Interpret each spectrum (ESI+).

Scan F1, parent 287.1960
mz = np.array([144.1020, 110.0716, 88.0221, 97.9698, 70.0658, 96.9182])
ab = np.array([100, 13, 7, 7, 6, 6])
assignment = ["C7H14NO2+", "", "", "", "C4H8N+", ""]
ID: Best ion formula, uncertain: C14H27N2O4+. Eluted at 116 s.

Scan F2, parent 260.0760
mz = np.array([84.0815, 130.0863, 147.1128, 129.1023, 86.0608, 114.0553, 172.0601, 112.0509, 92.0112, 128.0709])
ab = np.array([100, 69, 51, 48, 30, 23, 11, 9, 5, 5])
assignment = ["C5H10N+", "C6H12NO2+", "", "", "C4H8NO+", "C5H8NO2+", "C7H10NO4+ loss of C3H4O3", "", "", "C6H10NO2+"]
ID: Best ion formula, uncertain: C10H14NO7+. This ion alone may not settle the call. Eluted at 119 s.

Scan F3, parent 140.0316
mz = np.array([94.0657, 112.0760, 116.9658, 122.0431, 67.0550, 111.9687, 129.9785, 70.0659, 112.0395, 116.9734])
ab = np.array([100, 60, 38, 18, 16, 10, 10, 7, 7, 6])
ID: Not annotated. Eluted at 129 s.

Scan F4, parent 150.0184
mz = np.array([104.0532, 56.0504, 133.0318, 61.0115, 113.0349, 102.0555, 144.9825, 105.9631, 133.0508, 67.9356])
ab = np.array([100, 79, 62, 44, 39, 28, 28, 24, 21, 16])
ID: No confident match or formula. Eluted at 132 s.

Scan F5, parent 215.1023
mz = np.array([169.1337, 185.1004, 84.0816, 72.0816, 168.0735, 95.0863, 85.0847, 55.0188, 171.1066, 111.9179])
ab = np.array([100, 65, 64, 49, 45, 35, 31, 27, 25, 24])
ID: Best ion formula, uncertain: C9H15N2O4+. This ion alone may not settle the call. Eluted at 133 s.

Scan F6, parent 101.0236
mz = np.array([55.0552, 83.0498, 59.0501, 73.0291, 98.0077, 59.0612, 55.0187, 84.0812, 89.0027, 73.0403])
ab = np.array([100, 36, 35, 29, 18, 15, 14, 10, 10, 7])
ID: Losses from the precursor: CO to 73.0291, CH2O2 to 55.0187. Small ions: 73.0291 C3H5O2+. Eluted at 133 s.

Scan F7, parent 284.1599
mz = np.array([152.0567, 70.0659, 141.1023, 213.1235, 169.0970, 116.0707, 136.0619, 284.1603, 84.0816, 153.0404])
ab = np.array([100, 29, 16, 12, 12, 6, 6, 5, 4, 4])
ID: Ion formula C13H22N3O4+; adduct and structure open. Eluted at 136 s.

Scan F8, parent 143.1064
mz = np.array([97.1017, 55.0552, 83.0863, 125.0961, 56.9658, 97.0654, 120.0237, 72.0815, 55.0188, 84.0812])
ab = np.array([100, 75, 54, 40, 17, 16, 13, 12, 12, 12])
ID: Losses from the precursor: H2O to 125.0961, CH2O2 to 97.1017, C2H6O to 97.0654, C2H4O2 to 83.0863. Small ions: 125.0961 C8H13O+, 97.1017 C7H13+, 97.0654 C6H9O+, 84.0812 C5H10N+, 83.0863 C6H11+, 72.0815 C4H10N+. Eluted at 168 s.

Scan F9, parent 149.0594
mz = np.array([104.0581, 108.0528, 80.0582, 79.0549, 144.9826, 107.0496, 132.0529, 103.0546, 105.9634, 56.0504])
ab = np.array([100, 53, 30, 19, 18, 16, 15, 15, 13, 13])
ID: Likely formula C9H8O2 ([M+H]+, ion C9H9O2+). Some main peaks are unassigned, so the spectrum may be mixed. Eluted at 243 s.

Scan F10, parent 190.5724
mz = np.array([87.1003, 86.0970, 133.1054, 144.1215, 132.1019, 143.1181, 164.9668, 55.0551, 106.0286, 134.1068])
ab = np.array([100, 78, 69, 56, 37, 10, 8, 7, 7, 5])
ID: No confident match or formula. Eluted at 287 s.

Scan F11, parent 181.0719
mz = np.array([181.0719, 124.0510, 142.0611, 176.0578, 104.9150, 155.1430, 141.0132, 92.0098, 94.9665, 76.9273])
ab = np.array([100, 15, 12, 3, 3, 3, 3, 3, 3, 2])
assignment = ["precursor", "C5H6N3O+ loss of C2H3NO", "C5H8N3O2+ loss of C2HN", "", "", "", "", "", "", ""]
ID: Tentatively Theophylline, Cn1c(=O)c2[nH]cnc2n(C)c1=O or a related isomer (C7H8N4O2, [M+H]+). Eluted at 351 s.
Structure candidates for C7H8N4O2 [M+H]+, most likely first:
0.48 Theophylline, Cn1c(=O)c2[nH]cnc2n(C)c1=O
0.13 1,9-dimethyl-7H-purine-6,8-dione, Cn1cnc2c([nH]c(=O)n2C)c1=O
0.08 Paraxanthine, Cn1c(O)nc2ncn(C)c2c1=O
0.31 other

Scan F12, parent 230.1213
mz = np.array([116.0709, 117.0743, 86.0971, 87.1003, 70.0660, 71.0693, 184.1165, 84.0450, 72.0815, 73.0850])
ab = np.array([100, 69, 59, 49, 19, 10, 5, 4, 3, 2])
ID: Likely formula C10H16N2O4 ([M+H]+, ion C10H17N2O4+). Class: Carboxylic acids and derivatives. What was isolated is the M+1 isotope of that ion. Eluted at 352 s.

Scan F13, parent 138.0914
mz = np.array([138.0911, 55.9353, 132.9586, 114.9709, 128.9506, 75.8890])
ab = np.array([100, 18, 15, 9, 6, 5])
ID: Best ion formula, uncertain: C8H12NO+. This ion alone may not settle the call. Eluted at 400 s.

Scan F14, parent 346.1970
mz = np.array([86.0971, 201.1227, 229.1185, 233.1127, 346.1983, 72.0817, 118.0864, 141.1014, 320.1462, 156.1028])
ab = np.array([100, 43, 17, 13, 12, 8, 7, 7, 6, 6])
assignment = ["C5H12N+", "", "C10H17N2O4+", "", "precursor", "C4H10N+", "C5H12NO2+", "", "", "C8H14NO2+"]
ID: Tentatively Leu-Asp-Val, CC(C)CC(N)C(=O)NC(CC(=O)O)C(=O)NC(C(=O)O)C(C)C or a related isomer (C15H27N3O6, [M+H]+). Eluted at 449 s.
Structure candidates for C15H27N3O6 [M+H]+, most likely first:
0.22 Leu-Asp-Val, CC(C)CC(N)C(=O)NC(CC(=O)O)C(=O)NC(C(=O)O)C(C)C
0.04 Ile-Asp-Val, CCC(C)C(N)C(=O)NC(CC(=O)O)C(=O)NC(C(=O)O)C(C)C
0.74 other

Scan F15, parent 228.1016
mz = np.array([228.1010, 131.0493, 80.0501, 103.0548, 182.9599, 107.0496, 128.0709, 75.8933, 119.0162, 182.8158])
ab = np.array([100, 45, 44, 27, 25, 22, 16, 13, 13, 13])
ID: Ranked ion formulas (unconfirmed): C14H14NO2+ 0.89. Assuming C14H14NO2+: main product ions: 131.0493 C9H7O+, 128.0709 C6H10NO2+, 107.0496 C7H7O+, 103.0548 C8H7+, 80.0501 C5H6N+. Eluted at 453 s.

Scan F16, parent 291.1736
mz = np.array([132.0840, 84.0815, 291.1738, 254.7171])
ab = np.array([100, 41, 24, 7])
assignment = ["C6H14NS+", "C5H10N+", "precursor", ""]
ID: Likely formula C13H26N2O3S ([M+H]+, ion C13H27N2O3S+). A better scan would help confirm this. Eluted at 495 s.

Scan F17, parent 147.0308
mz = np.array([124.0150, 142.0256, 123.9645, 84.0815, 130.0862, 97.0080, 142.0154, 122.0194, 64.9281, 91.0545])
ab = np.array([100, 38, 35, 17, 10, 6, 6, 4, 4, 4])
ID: No confident match or formula. Eluted at 659 s.

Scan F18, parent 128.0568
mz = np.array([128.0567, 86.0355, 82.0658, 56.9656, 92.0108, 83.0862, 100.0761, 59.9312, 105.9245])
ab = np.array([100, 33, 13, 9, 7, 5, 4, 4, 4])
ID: Likely formula C3H5N5O ([M+H]+, ion C3H6N5O+). Eluted at 662 s.

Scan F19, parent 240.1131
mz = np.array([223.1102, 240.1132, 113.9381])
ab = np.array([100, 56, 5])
assignment = ["C14H13N3+•", "precursor", ""]
ID: Likely formula C14H13N3O ([M+H]+, ion C14H14N3O+). A better scan would help confirm this. Eluted at 670 s.

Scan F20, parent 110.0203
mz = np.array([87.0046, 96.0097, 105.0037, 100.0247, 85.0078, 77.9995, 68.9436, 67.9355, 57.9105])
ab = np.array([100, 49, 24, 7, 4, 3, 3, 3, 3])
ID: Likely magnesium adduct ion: MgC2H4N3O+. Eluted at 691 s.

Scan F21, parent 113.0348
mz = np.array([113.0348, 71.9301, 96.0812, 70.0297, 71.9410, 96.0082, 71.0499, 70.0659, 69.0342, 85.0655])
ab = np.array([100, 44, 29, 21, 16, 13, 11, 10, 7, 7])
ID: Best ion formula, uncertain: C4H5N2O2+. Eluted at 691 s.

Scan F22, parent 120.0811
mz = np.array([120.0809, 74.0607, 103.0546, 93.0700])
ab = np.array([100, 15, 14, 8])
assignment = ["precursor", "", "C8H7+ loss of NH3", "C7H9+ loss of HCN"]
ID: Ion formula C8H10N+; adduct and structure open. Eluted at 794 s.

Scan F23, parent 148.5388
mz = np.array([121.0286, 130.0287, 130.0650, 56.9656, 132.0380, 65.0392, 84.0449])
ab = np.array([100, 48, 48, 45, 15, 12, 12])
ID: No confident match or formula. Eluted at 811 s.

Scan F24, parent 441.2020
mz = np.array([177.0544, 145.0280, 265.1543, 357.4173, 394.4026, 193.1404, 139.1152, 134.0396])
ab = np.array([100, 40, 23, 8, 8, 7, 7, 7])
assignment = ["C10H9O3+", "C9H5O2+", "", "", "", "", "", ""]
ID: Best ion formula, uncertain: C24H29N2O6+. This spectrum alone may not be enough to confirm it. Eluted at 940 s.
Structure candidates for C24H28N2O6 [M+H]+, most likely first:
0.31 Diferuloyl putrescine, COc1cc(C=CC(=O)NCCCCNC(=O)C=Cc2ccc(O)c(OC)c2)ccc1O
0.03 COc1cc(C=CC(=O)N(CCCCN)C(=O)C=Cc2ccc(O)c(OC)c2)ccc1O
0.66 other

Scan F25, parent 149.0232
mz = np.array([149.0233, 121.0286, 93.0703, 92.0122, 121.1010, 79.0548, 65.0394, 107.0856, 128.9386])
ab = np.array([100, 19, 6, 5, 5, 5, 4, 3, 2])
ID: Ion formula C8H5O3+; adduct and structure open. Eluted at 950 s.

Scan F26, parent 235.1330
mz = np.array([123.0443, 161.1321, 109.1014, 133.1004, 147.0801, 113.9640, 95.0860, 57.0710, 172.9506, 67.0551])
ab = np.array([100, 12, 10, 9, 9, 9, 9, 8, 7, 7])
assignment = ["C7H7O2+", "C12H17+ loss of C2H2O3", "C8H13+", "", "C10H11O+ loss of C4H8O2", "", "C7H11+", "C4H9+", "", "C5H7+"]
ID: Best ion formula, uncertain: C14H19O3+. This spectrum alone may not be enough to confirm it. Eluted at 1065 s.

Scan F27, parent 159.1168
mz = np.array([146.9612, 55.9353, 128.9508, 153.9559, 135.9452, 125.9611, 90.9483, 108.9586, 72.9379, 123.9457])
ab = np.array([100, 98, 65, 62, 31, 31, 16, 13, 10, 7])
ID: Reads as inorganic or metal-containing ion. Eluted at 1355 s.

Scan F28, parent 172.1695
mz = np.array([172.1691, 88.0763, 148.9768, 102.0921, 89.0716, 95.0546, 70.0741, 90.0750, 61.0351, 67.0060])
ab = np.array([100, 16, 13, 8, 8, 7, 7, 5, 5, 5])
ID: Likely formula C10H21NO ([M+H]+, ion C10H22NO+). Eluted at 1535 s.

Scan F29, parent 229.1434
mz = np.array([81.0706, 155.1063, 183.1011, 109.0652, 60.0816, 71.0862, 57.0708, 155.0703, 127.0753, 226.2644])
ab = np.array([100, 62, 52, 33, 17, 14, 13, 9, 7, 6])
assignment = ["C6H9+", "C9H15O2+ loss of C3H6O2", "", "C7H9O+", "", "C5H11+", "C4H9+", "C8H11O3+ loss of C4H10O", "C7H11O2+", ""]
ID: Best ion formula, uncertain: C12H21O4+. This spectrum alone may not be enough to confirm it. Eluted at 1603 s.
Structure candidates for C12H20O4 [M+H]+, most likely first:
0.05 diethyl cyclohexane-1,4-dicarboxylate, CCOC(=O)C1CCC(C(=O)OCC)CC1
0.05 Diethyl hexahydrophthalate, CCOC(=O)C1CCCCC1C(=O)OCC
0.04 diethyl cyclohexane-1,3-dicarboxylate, CCOC(=O)C1CCCC(C(=O)OCC)C1
0.86 other

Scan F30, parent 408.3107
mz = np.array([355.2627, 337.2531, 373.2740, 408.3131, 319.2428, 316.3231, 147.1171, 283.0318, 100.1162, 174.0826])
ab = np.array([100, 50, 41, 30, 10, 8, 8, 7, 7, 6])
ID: Ion formula C24H42NO4+; adduct and structure open. Eluted at 1774 s.

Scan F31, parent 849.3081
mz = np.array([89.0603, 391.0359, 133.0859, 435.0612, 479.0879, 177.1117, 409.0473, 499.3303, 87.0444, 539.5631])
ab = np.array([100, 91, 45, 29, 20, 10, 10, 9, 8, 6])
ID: Small ions: 133.0859 C6H13O3+, 89.0603 C4H9O2+, 87.0444 C4H7O2+. Often a marker: 133.0859 (polyethylene glycol unit), 89.0603 (polyethylene glycol unit); isomers are possible. Eluted at 1803 s.

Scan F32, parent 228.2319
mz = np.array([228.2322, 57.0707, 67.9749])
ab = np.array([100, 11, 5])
assignment = ["precursor", "C4H9+", ""]
ID: Ion formula C14H30NO+; adduct and structure open. A better scan would help confirm this. Eluted at 1854 s.

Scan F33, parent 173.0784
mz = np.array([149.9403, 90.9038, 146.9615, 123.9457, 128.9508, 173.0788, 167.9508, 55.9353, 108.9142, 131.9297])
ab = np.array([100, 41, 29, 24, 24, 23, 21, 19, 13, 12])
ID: Reads as inorganic or metal-containing ion. Eluted at 1873 s.

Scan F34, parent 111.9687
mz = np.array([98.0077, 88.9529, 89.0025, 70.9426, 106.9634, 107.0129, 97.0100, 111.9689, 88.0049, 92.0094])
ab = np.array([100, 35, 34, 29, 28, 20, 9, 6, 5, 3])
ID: Reads as inorganic or metal-containing ion. A better scan would help confirm this. Eluted at 1889 s.

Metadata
Mass spectrometer: Q Exactive
Sample: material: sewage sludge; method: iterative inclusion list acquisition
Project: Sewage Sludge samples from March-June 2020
